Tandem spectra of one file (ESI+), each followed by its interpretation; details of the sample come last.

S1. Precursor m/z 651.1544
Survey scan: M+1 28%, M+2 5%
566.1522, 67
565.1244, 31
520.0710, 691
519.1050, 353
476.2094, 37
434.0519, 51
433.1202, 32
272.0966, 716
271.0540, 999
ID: Best ion formula, uncertain: C29H31O17+. The call may need more than this one scan. (p = 0.84). Elutes at 3606 s. Collision energy 35.

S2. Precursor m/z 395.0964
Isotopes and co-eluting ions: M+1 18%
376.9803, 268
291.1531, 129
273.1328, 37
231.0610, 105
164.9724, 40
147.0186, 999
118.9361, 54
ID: Ranked ion formulas (unconfirmed): C12H20N4O9P+, score 0.16. Elutes at 3612 s. Collision energy 35.

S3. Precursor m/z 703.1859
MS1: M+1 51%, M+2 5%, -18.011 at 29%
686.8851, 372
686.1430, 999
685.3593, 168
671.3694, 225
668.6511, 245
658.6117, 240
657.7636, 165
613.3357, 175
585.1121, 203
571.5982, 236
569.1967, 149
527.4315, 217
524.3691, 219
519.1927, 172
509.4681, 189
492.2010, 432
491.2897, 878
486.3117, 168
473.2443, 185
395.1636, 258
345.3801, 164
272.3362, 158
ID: Unassigned. Elutes at 3628 s. Collision energy 35.

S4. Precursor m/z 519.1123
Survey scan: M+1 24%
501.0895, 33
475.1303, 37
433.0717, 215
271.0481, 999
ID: Best ion formula, uncertain: C24H23O13+. A better scan would help confirm this. Some main peaks are unassigned, so the spectrum may be mixed. Elutes at 3630 s. Collision energy 35.

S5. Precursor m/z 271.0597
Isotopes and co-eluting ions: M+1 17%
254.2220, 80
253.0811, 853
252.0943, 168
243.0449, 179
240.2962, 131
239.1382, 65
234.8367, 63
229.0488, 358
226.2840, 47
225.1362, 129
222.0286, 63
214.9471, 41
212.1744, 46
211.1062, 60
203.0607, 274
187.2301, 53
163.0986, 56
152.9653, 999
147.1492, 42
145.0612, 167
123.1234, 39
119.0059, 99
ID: Mass differences fit C2H2O to 229.0488. Elutes at 3643 s. Collision energy 35.

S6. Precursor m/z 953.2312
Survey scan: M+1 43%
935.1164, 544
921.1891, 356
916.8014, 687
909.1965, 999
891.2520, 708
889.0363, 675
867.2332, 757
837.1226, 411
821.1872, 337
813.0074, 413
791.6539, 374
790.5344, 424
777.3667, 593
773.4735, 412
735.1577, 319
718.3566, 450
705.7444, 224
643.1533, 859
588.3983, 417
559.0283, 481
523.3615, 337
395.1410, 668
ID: Mass differences fit C3H2O3 to 867.2332, C5H8O4 to 821.1872. Elutes at 3645 s. Collision energy 35.

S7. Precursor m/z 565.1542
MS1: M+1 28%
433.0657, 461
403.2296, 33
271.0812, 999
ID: Best ion formula, uncertain: C26H29O14+. (p = 0.84). Elutes at 3658 s. Collision energy 35.
Structure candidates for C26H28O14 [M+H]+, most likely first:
- CC(=O)OCC1OC(OC2=CC(=O)c3c(O)c(C)c(C)c(O)c3C2=O)C(OC(C)=O)C(OC(C)=O)C1OC(C)=O 0.18
- CCOC(=O)c1cc2c(OC3OC(COC(C)=O)C(OC(C)=O)C(OC(C)=O)C3OC(C)=O)ccc(C=O)c2o1 0.03
- COC(=O)c1c(OC2OC(COC(C)=O)C(OC(C)=O)C(OC(C)=O)C2OC(C)=O)ccc2c(C)cc(=O)oc12 0.03
- other 0.76

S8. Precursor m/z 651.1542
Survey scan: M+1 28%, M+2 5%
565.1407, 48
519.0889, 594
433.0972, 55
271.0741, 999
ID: Ranked ion formulas (unconfirmed): C33H33O10P2+, score 0.36. Elutes at 3665 s. Collision energy 35.

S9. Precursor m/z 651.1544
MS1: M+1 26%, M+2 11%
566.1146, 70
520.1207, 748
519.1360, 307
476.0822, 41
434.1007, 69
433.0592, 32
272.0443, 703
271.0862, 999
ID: Ranked ion formulas (unconfirmed): C23H32N4O16P+, score 0.08. Elutes at 3671 s. Collision energy 35.

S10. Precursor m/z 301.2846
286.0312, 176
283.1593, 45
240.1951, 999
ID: Best ion formula, uncertain: C17H37N2O2+. A better scan would help confirm this. Some main peaks are unassigned, so the spectrum may be mixed. Elutes at 3679 s. Collision energy 35.

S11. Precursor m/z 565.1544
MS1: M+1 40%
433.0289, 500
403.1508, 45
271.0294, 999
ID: Ranked ion formulas (unconfirmed): C20H30N4O13P+, score 0.12. Elutes at 3689 s. Collision energy 35.

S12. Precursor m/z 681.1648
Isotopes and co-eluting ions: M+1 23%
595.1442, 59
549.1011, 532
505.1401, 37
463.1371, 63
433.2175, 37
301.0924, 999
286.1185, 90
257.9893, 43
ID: Best ion formula, uncertain: C30H33O18+. A better scan would help confirm this. (p = 0.73). Elutes at 3693 s. Collision energy 35.
Structure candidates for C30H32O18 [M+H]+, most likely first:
- Chrysoeriol 7-O-(6''-malonyl-apiosyl-glucoside), COc1cc(-c2cc(=O)c3c(O)cc(OC4OC(COC(=O)CC(=O)O)C(O)C(O)C4OC4OCC(O)(CO)C4O)cc3o2)ccc1O 0.10
- other 0.90

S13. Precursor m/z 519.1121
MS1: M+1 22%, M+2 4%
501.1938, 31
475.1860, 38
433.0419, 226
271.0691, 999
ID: Best ion formula, uncertain: C24H23O13+. A better scan would help confirm this. Some main peaks are unassigned, so the spectrum may be mixed. Elutes at 3698 s. Collision energy 35.

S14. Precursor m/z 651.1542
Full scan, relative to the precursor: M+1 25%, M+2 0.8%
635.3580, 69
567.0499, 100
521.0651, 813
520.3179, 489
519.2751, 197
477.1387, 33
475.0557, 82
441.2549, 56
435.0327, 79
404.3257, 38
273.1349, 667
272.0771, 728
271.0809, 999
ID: Ranked ion formulas (unconfirmed): C23H32N4O16P+, score 0.12. Elutes at 3698 s. Collision energy 35.

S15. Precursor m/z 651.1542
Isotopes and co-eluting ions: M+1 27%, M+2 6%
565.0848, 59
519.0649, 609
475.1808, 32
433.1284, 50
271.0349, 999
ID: Ranked ion formulas (unconfirmed): C23H32N4O16P+, score 0.20. Elutes at 3700 s. Collision energy 35.

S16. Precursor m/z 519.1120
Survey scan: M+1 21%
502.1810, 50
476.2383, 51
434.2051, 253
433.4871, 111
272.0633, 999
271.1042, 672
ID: Best ion formula, uncertain: C24H23O13+. A better scan would help confirm this. Elutes at 3703 s. Collision energy 35.

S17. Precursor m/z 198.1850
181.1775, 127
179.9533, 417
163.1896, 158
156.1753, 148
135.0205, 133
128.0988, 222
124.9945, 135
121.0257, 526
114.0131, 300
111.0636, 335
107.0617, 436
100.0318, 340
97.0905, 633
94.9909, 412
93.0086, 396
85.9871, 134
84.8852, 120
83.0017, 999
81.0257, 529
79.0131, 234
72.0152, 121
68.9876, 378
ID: Mass differences fit C2H2O to 156.1753. Best ion formula, uncertain: C12H24NO+. Some main peaks are unassigned, so the spectrum may be mixed. Elutes at 3719 s. Collision energy 35.

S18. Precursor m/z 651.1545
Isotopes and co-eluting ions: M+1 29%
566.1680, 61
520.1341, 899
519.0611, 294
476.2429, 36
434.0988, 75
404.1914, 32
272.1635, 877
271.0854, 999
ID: Composition C29H31O17+; not identified further. A better scan would help confirm this. Elutes at 3738 s. Collision energy 35.

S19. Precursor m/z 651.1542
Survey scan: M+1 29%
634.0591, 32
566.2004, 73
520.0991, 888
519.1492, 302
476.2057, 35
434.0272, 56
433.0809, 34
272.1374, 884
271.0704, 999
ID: Composition C29H31O17+; not identified further. A better scan would help confirm this. Some main peaks are unassigned, so the spectrum may be mixed. Elutes at 3740 s. Collision energy 35.

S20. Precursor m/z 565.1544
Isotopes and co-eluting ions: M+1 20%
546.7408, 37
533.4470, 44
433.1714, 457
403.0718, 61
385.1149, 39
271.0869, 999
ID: Ranked ion formulas (unconfirmed): C20H30N4O13P+, score 0.13. Elutes at 3763 s. Collision energy 35.

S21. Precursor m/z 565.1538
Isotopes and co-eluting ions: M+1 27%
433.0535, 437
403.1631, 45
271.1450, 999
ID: Ranked ion formulas (unconfirmed): C20H30N4O13P+, score 0.10. Elutes at 3794 s. Collision energy 35.

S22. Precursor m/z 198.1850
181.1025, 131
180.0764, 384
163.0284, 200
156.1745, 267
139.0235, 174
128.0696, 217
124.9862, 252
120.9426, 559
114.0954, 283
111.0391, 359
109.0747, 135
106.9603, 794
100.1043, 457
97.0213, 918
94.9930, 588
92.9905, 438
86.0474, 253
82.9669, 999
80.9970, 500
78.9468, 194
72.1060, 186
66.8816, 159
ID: Mass differences fit C2H2O to 156.1745. Best ion formula, uncertain: C12H24NO+. Some main peaks are unassigned, so the spectrum may be mixed. Elutes at 3803 s. Collision energy 35.

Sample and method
Listed for the study as a whole: Petroselinum crispum, blank sample
MS platform: LTQ-FT (Thermo Fisher Scientific)
This injection: cultivar: Paramount; organism: Petroselinum crispum; tissue: shoot
Data set: LC-MS analysis of parsley
Accession: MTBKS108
